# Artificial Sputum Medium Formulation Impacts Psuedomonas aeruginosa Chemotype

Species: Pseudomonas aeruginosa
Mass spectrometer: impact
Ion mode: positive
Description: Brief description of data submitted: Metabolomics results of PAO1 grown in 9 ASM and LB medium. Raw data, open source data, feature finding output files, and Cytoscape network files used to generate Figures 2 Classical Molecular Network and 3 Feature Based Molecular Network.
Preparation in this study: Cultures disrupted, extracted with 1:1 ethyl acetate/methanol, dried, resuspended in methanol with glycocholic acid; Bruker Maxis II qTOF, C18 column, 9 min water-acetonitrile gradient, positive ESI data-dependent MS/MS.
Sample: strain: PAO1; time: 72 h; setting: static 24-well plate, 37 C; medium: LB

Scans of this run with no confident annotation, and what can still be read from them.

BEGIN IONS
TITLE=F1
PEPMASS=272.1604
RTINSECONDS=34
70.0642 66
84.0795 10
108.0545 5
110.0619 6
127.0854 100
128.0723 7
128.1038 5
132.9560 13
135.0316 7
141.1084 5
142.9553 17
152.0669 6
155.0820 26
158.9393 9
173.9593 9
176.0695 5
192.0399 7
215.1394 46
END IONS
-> C12H22N3O4+; most likely C12H21N3O4 as [M+H]+. No structure assigned. A better scan would help confirm this.
Possible structures for C12H21N3O4 [M+H]+ (probability): 16% Gly-Pro-Val, CC(C)C(NC(=O)C1CCCN1C(=O)CN)C(=O)O | 4% CCOC(=O)C(C)NC(=O)C1CCCN1C(=O)CN (in silico) | 80% something else
Fragment ions: 215.1394 C10H19N2O3+ (C2H3NO lost) | 176.0695 C10H10NO2+ (C2H12N2O2 lost) | 155.0820 C7H11N2O2+ (C5H11NO2 lost) | 152.0669 C3H10N3O4+ (C9H12 lost) | 127.0854 C6H11N2O+ (C6H11NO3 lost) | 108.0545 C5H6N3+ (C7H16O4 lost) | 70.0642 C4H8N+

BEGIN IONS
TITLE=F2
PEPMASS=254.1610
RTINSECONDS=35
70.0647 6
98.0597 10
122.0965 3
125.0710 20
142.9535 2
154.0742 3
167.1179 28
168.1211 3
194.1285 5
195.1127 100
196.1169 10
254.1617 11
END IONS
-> Tentatively Verpacamide A, NC(N)=NCCCC1NC(=O)C2CCCN2C1=O or a related isomer (C11H19N5O2, [M+H]+).
Possible structures for C11H19N5O2 [M+H]+ (probability): 68% Verpacamide A, NC(N)=NCCCC1NC(=O)C2CCCN2C1=O | 32% something else
Fragment ions: 254.1617 C11H20N5O2+ precursor | 195.1127 C10H15N2O2+ (CH5N3 lost) | 194.1285 C10H16N3O+ (CH4N2O lost) | 167.1179 C9H15N2O+ (C2H5N3O lost) | 125.0710 C6H9N2O+ (C5H11N3O lost) | 98.0597 C5H8NO+ (C6H12N4O lost) | 70.0647 C4H8N+ (C7H12N4O2 lost)

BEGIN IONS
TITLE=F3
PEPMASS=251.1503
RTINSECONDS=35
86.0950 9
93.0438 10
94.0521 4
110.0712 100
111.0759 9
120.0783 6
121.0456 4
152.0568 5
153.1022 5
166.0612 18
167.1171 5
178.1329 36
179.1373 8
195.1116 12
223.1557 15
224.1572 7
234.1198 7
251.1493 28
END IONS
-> Tentatively Cyclo(histidyl-leucyl), CC(C)CC1NC(=O)C(Cc2cnc[nH]2)NC1=O or a related isomer (C12H18N4O2, [M+H]+).
Possible structures for C12H18N4O2 [M+H]+ (probability): 43% Cyclo(histidyl-leucyl), CC(C)CC1NC(=O)C(Cc2cnc[nH]2)NC1=O | 57% something else
Fragment ions: 251.1493 C12H19N4O2+ precursor | 223.1557 C11H19N4O+ (CO lost) | 195.1116 C10H15N2O2+ (C2H4N2 lost) | 178.1329 C10H16N3+ (C2H3NO2 lost) | 167.1171 C9H15N2O+ (C3H4N2O lost) | 166.0612 C7H8N3O2+ (C5H11N lost) | 153.1022 C8H13N2O+ (C4H6N2O lost) | 110.0712 C5H8N3+ (C7H11NO2 lost) | 93.0438 C5H5N2+ (C7H14N2O2 lost)

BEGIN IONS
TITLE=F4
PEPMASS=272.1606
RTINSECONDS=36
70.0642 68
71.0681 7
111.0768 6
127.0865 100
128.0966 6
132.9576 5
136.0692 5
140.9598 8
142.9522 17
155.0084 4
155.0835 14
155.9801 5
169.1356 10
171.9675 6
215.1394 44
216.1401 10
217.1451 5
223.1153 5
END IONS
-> C12H22N3O4+; most likely C12H21N3O4 as [M+H]+. No structure assigned. A better scan would help confirm this.
Possible structures for C12H21N3O4 [M+H]+ (probability): 16% Gly-Pro-Val, CC(C)C(NC(=O)C1CCCN1C(=O)CN)C(=O)O | 4% CCOC(=O)C(C)NC(=O)C1CCCN1C(=O)CN (in silico) | 80% something else
Fragment ions: 215.1394 C10H19N2O3+ (C2H3NO lost) | 127.0865 C6H11N2O+ (C6H11NO3 lost) | 70.0642 C4H8N+

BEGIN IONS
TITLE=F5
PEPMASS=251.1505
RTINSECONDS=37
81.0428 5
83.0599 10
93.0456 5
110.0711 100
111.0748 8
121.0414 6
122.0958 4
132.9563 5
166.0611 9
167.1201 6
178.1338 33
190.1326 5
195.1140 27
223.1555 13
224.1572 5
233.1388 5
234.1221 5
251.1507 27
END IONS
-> Tentatively Cyclo(histidyl-leucyl), CC(C)CC1NC(=O)C(Cc2cnc[nH]2)NC1=O or a related isomer (C12H18N4O2, [M+H]+). Likely class: Carboxylic acids and derivatives.
Possible structures for C12H18N4O2 [M+H]+ (probability): 43% Cyclo(histidyl-leucyl), CC(C)CC1NC(=O)C(Cc2cnc[nH]2)NC1=O | 57% something else
Fragment ions: 251.1507 C12H19N4O2+ precursor | 233.1388 C12H17N4O+ (H2O lost) | 223.1555 C11H19N4O+ (CO lost) | 190.1326 C11H16N3+ (CH3NO2 lost) | 178.1338 C10H16N3+ (C2H3NO2 lost) | 166.0611 C7H8N3O2+ (C5H11N lost) | 122.0958 C8H12N+ (C4H7N3O2 lost) | 110.0711 C5H8N3+ (C7H11NO2 lost) | 83.0599 C4H7N2+ (C8H12N2O2 lost)

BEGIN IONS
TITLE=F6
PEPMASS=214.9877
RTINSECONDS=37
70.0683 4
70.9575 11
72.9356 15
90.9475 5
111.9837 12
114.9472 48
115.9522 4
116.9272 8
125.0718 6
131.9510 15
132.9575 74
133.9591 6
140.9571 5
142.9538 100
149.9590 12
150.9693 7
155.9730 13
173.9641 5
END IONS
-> Reads as inorganic or metal-containing ion.

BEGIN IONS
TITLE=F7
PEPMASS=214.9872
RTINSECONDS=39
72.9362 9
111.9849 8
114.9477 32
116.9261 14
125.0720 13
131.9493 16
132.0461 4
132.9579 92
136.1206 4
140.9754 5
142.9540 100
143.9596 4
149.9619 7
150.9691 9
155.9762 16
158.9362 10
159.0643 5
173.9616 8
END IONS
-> Reads as inorganic or metal-containing ion.

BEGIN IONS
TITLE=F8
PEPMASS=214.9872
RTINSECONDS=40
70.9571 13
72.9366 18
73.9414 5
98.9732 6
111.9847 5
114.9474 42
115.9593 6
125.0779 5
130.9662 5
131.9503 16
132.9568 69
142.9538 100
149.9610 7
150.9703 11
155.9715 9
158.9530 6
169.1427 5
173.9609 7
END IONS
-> Reads as inorganic or metal-containing ion.

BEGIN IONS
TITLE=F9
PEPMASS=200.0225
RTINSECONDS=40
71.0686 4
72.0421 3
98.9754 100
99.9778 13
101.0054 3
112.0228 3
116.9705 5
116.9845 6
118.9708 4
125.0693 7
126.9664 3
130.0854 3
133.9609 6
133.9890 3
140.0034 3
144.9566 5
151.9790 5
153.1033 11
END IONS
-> Reads as inorganic or metal-containing ion. A better scan would help confirm this.

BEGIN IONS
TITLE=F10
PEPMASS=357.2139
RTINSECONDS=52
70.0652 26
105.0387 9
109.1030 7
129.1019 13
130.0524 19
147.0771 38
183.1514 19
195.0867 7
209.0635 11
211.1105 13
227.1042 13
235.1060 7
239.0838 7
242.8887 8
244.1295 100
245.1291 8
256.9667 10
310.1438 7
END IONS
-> Tentatively Ile-Pro-Gln, CCC(C)C(N)C(=O)N1CCCC1C(=O)NC(CCC(N)=O)C(=O)O or a related isomer (C16H28N4O5, [M+H]+).
Possible structures for C16H28N4O5 [M+H]+ (probability): 38% Ile-Pro-Gln, CCC(C)C(N)C(=O)N1CCCC1C(=O)NC(CCC(N)=O)C(=O)O | 20% Leu-Pro-Gln, CC(C)CC(N)C(=O)N1CCCC1C(=O)NC(CCC(N)=O)C(=O)O | 42% something else
Fragment ions: 244.1295 C10H18N3O4+ (C6H11NO lost) | 227.1042 C13H13N3O+• | 195.0867 C8H11N4O2+ (C8H18O3 lost) | 130.0524 C8H6N2+• | 129.1019 C6H13N2O+ | 70.0652 C4H8N+

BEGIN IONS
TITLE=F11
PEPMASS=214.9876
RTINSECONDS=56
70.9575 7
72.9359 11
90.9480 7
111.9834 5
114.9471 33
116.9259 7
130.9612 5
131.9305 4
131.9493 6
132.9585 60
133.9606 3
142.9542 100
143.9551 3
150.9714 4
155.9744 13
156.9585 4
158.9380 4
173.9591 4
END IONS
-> Reads as inorganic or metal-containing ion.

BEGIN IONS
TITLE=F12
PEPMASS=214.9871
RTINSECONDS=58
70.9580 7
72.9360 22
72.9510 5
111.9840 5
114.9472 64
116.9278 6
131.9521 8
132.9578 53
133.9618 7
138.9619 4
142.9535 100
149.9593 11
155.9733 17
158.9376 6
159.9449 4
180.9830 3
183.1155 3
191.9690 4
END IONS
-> Reads as inorganic or metal-containing ion.

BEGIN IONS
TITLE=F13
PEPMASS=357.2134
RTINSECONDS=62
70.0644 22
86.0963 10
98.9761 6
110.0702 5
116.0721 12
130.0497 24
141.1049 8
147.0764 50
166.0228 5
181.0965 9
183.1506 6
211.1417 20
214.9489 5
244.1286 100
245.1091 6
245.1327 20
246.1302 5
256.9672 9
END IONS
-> Best ion formula, uncertain: C16H29N4O5+. A better scan would help confirm this.
Possible structures for C16H28N4O5 [M+H]+ (probability): 9% Ile-Pro-Gln, CCC(C)C(N)C(=O)N1CCCC1C(=O)NC(CCC(N)=O)C(=O)O | 3% Ile-Gln-Pro, CCC(C)C(N)C(=O)NC(CCC(N)=O)C(=O)N1CCCC1C(=O)O | 88% something else
Fragment ions: 244.1286 C10H18N3O4+ (C6H11NO lost) | 181.0965 C9H13N2O2+ (C7H16N2O3 lost) | 147.0764 C5H11N2O3+ | 130.0497 C5H8NO3+ | 110.0702 C5H8N3+ | 86.0963 C5H12N+ | 70.0644 C4H8N+

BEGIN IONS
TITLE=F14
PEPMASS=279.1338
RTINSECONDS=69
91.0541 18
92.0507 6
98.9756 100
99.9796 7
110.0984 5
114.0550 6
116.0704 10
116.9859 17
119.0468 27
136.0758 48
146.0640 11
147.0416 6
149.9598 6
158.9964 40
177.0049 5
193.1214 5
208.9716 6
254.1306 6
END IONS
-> Ion formula C14H19N2O4+; adduct and structure open. Some main peaks are unassigned, so the spectrum may be mixed.

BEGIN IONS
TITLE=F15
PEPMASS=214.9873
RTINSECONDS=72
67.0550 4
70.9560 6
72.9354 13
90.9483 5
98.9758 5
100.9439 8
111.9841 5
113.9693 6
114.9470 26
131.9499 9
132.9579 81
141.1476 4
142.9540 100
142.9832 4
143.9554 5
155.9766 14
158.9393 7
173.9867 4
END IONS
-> Reads as inorganic or metal-containing ion.

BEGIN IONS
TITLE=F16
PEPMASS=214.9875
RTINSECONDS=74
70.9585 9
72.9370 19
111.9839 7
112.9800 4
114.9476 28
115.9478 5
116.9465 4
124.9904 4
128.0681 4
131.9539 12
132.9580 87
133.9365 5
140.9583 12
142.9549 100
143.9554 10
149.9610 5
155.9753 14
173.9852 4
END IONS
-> Reads as inorganic or metal-containing ion.

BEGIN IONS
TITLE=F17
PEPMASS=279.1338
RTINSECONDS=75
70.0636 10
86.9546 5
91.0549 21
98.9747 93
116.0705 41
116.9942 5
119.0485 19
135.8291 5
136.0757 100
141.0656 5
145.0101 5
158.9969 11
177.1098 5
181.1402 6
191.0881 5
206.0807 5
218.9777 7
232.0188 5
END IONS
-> Tentatively tyrosyl-proline, NC(Cc1ccc(O)cc1)C(=O)N1CCCC1C(=O)O or a related isomer (C14H18N2O4, [M+H]+).
Possible structures for C14H18N2O4 [M+H]+ (probability): 67% tyrosyl-proline, NC(Cc1ccc(O)cc1)C(=O)N1CCCC1C(=O)O | 33% something else
Fragment ions: 206.0807 C11H12NO3+ (C3H7NO lost) | 141.0656 C6H9N2O2+ (C8H10O2 lost) | 136.0757 C8H10NO+ (C6H9NO3 lost) | 119.0485 C8H7O+ (C6H12N2O3 lost) | 116.0705 C5H10NO2+ (C9H9NO2 lost) | 91.0549 C7H7+ (C7H12N2O4 lost)

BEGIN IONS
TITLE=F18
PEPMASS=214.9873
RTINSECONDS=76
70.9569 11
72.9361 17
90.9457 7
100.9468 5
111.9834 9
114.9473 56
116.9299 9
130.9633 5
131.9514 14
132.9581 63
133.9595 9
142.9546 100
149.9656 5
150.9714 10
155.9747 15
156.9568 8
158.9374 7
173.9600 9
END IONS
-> Reads as inorganic or metal-containing ion.

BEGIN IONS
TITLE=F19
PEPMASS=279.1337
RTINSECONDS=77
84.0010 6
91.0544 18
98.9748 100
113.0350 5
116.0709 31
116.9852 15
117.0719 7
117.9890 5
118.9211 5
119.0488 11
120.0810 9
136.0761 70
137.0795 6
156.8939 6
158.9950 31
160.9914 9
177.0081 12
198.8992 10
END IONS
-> Ion formula C14H19N2O4+; adduct and structure open. Some main peaks are unassigned, so the spectrum may be mixed.

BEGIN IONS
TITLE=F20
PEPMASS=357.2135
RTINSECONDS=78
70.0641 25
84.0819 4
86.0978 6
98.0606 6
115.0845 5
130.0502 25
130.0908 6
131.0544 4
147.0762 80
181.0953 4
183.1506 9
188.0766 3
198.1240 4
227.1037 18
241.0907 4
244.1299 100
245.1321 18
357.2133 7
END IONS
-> C16H29N4O5+; most likely C16H28N4O5 as [M+H]+. No structure assigned. A better scan would help confirm this.
Possible structures for C16H28N4O5 [M+H]+ (probability): 10% Ile-Pro-Gln, CCC(C)C(N)C(=O)N1CCCC1C(=O)NC(CCC(N)=O)C(=O)O | 7% Leu-Pro-Gln, CC(C)CC(N)C(=O)N1CCCC1C(=O)NC(CCC(N)=O)C(=O)O | 83% something else
Fragment ions: 357.2133 C16H29N4O5+ precursor | 147.0762 C5H11N2O3+ | 130.0502 C5H8NO3+ | 98.0606 C5H8NO+ | 70.0641 C4H8N+

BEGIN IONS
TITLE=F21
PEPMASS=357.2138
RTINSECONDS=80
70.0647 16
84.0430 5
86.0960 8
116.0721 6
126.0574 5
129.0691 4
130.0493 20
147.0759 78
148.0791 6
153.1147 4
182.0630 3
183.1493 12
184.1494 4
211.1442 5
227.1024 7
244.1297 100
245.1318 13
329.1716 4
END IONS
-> Tentatively Ile-Pro-Gln, CCC(C)C(N)C(=O)N1CCCC1C(=O)NC(CCC(N)=O)C(=O)O or a related isomer (C16H28N4O5, [M+H]+).
Possible structures for C16H28N4O5 [M+H]+ (probability): 38% Ile-Pro-Gln, CCC(C)C(N)C(=O)N1CCCC1C(=O)NC(CCC(N)=O)C(=O)O | 20% Leu-Pro-Gln, CC(C)CC(N)C(=O)N1CCCC1C(=O)NC(CCC(N)=O)C(=O)O | 42% something else
Fragment ions: 227.1024 C10H15N2O4+ (C6H14N2O lost) | 211.1442 C11H19N2O2+ (C5H10N2O3 lost) | 183.1493 C10H19N2O+ (C6H10N2O4 lost) | 147.0759 C5H11N2O3+ | 130.0493 C5H8NO3+ | 129.0691 C10H9+ | 86.0960 C5H12N+ | 70.0647 C4H8N+

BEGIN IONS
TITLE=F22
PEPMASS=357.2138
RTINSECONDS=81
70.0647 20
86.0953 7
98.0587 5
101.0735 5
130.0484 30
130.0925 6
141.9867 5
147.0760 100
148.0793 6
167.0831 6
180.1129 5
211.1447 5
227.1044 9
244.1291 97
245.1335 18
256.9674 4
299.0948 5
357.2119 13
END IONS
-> Tentatively Ile-Pro-Gln, CCC(C)C(N)C(=O)N1CCCC1C(=O)NC(CCC(N)=O)C(=O)O or a related isomer (C16H28N4O5, [M+H]+).
Possible structures for C16H28N4O5 [M+H]+ (probability): 38% Ile-Pro-Gln, CCC(C)C(N)C(=O)N1CCCC1C(=O)NC(CCC(N)=O)C(=O)O | 20% Leu-Pro-Gln, CC(C)CC(N)C(=O)N1CCCC1C(=O)NC(CCC(N)=O)C(=O)O | 42% something else
Fragment ions: 357.2119 C16H29N4O5+ precursor | 244.1291 C10H18N3O4+ (C6H11NO lost) | 180.1129 C9H14N3O+ (C7H15NO4 lost) | 147.0760 C5H11N2O3+ | 70.0647 C4H8N+

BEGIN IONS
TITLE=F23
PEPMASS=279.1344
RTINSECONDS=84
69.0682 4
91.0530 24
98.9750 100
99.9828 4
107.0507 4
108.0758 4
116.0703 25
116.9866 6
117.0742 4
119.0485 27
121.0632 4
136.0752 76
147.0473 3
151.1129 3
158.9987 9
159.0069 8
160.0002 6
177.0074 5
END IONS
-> Best ion formula, uncertain: C14H19N2O4+. A better scan would help confirm this.
Fragment ions: 136.0752 C8H10NO+ (C6H9NO3 lost) | 119.0485 C8H7O+ (C6H12N2O3 lost) | 116.0703 C5H10NO2+ (C9H9NO2 lost)

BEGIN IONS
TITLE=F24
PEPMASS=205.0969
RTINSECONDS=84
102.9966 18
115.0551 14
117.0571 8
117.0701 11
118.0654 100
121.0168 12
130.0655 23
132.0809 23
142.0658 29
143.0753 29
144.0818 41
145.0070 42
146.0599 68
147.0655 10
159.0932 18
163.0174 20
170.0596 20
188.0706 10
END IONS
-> Tentatively Tryptophan, NC(Cc1c[nH]c2ccccc12)C(=O)O (C11H12N2O2, [M+H]+). A better scan would help confirm this.
Possible structures for C11H12N2O2 [M+H]+ (probability): 67% Tryptophan, NC(Cc1c[nH]c2ccccc12)C(=O)O | 33% something else
Fragment ions: 188.0706 C11H10NO2+ (NH3 lost) | 170.0596 C11H8NO+ (H2O + NH3 lost) | 146.0599 C9H8NO+ (C2H5NO lost) | 142.0658 C10H8N+ (CH5NO2 lost) | 132.0809 C9H10N+ (C2H3NO2 lost) | 130.0655 C9H8N+ (C2H5NO2 lost) | 118.0654 C8H8N+ (C3H5NO2 lost) | 117.0701 C9H9+ (C2H4N2O2 lost)

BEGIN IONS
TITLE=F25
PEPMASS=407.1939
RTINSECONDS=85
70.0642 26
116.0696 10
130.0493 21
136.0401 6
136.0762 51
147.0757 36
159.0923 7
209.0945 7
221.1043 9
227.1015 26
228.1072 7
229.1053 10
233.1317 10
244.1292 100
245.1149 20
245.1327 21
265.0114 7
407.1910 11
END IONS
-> Fragments with one fitting formula: 147.0757 C5H11N2O3+, 130.0493 C5H8NO3+.
